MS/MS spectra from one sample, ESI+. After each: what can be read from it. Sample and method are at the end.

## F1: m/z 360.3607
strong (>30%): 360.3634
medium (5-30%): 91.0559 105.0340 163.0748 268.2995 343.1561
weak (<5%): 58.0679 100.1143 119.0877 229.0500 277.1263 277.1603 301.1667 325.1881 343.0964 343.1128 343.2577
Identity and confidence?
The ion is C25H46N+. Eluted at 137 s.

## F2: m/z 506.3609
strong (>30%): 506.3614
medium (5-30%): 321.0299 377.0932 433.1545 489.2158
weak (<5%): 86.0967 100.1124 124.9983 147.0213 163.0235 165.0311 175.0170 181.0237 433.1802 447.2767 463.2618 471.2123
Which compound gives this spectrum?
Ion formula probably C26H53NO6P+. Eluted at 141 s.

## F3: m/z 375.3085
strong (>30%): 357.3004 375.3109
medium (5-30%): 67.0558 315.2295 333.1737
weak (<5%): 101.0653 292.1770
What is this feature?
Precursor loses H2O to 357.3004. Ion formula probably C21H43O5+. A better scan would help confirm this. Confidence 0.73. Eluted at 149 s.

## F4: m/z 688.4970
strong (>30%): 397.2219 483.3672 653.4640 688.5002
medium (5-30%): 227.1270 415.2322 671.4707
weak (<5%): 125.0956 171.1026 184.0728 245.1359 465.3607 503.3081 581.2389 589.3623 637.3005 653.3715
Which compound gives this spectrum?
Precursor loses NH3 to 671.4707, H2O + NH3 to 653.4640. Ion formula probably C37H70NO10+. Eluted at 150 s.

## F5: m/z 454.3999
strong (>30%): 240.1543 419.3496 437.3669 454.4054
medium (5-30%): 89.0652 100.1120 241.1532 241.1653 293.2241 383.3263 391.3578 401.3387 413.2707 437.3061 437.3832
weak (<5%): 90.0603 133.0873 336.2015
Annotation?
Ion formula probably C24H54NO6+. What was isolated is the M+2 isotope of that ion. Eluted at 155 s.

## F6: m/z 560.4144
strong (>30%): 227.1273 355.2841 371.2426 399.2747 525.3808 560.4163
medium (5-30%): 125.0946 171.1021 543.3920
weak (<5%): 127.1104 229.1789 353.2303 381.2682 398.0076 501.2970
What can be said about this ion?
Precursor loses H2O + NH3 to 525.3808. Ion formula probably C30H58NO8+. Eluted at 157 s.

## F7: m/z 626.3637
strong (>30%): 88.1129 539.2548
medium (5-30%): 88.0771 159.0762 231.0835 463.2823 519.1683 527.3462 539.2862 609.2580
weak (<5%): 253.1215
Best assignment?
Small ions: 159.0762 C6H11N2O3+, 88.1129 C5H14N+. Eluted at 170 s.

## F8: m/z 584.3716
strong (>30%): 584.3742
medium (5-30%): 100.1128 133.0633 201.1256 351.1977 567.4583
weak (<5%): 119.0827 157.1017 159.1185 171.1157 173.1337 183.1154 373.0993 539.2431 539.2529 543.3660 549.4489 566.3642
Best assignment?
Precursor loses H2O to 566.3642. Small ions: 173.1337 C13H17+, 157.1017 C12H13+, 100.1128 C6H14N+. Eluted at 178 s.

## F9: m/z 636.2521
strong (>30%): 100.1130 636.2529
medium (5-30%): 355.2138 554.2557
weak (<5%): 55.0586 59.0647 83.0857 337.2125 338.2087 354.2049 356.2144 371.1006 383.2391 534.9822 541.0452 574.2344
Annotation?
Small ions: 100.1130 C6H14N+, 83.0857 C6H11+. Eluted at 179 s.

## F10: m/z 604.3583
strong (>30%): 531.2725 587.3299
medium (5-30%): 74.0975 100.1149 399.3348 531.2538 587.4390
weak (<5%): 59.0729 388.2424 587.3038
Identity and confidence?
Small ions: 74.0975 C4H12N+. Candidate ion formulas, none certain: C32H50N3O8+, score 0.38. Eluted at 181 s.

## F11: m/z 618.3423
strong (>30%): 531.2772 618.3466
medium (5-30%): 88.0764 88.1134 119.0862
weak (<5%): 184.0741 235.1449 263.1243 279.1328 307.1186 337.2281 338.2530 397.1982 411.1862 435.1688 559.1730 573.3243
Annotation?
Small ions: 119.0862 C9H11+, 88.0764 C4H10NO+. Eluted at 181 s.

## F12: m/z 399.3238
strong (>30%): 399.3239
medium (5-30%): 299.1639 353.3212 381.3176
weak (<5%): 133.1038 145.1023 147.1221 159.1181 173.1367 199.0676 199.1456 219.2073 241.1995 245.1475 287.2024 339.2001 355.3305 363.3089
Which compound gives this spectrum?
Main product ions: 381.3176 C27H41O+, 353.3212 C26H41+. Ion formula probably C27H43O2+. Eluted at 190 s.

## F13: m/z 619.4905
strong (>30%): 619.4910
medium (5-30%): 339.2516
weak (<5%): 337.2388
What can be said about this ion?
Ion formula probably C36H68NaO6+. A better scan would help confirm this. Confidence 0.71. Eluted at 192 s.

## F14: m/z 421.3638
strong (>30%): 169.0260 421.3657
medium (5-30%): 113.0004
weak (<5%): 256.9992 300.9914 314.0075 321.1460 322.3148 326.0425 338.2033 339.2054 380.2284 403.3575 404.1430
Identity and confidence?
Ion formula probably C25H50NaO3+. Another ion of the same compound would help confirm this. Eluted at 194 s.

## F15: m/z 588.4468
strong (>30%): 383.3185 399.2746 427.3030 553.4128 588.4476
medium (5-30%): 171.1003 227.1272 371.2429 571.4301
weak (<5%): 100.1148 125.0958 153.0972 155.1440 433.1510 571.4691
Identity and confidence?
Precursor loses H2O + NH3 to 553.4128. Ion formula probably C32H62NO8+. Eluted at 209 s.

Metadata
Organism or sample type: Homo sapiens
Treatment: rest
Material: plasma
Clinical group: healthy control
Method: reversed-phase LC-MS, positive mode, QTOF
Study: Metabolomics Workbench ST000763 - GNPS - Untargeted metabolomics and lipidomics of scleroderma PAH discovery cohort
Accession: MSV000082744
